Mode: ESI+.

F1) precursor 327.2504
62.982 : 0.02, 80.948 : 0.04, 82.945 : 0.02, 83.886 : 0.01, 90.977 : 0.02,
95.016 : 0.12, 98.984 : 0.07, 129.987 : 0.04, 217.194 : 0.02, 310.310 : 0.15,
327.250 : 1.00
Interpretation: The ion is C17H36NaO4+. Another ion of the same compound would help confirm this. RT = 6.6 min

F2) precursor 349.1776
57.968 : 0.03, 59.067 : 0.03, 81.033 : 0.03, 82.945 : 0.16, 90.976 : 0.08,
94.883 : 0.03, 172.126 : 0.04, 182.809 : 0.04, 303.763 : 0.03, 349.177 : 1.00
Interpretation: Ion formula probably C21H26NaO3+. Another ion of the same compound would help confirm this. RT = 6.5 min

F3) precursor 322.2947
57.070 : 0.32 C4H9+, 71.086 : 0.27 C5H11+, 85.101 : 0.12 C6H13+, 89.060 : 0.95, 90.977 : 0.07,
99.086 : 0.06, 119.120 : 0.07, 151.096 : 1.00 C6H15O4+, 163.194 : 0.06, 226.064 : 0.07
Interpretation: Likely 2-[2-(2-undecoxyethoxy)ethoxy]ethanol, CCCCCCCCCCCOCCOCCOCCO or a close isomer (C17H36O4, [M+NH4]+). Likely class: Organooxygen compounds. RT = 6.6 min.
Chance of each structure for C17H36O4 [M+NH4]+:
2-[2-(2-undecoxyethoxy)ethoxy]ethanol, CCCCCCCCCCCOCCOCCOCCO (0.71)
something else (0.29)

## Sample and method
MS platform: Q Exactive
Run type: blank
Method: C18 RP UHPLC positive, Q Exactive
Project: Neurogerm Core buffer-stored samples.
Repository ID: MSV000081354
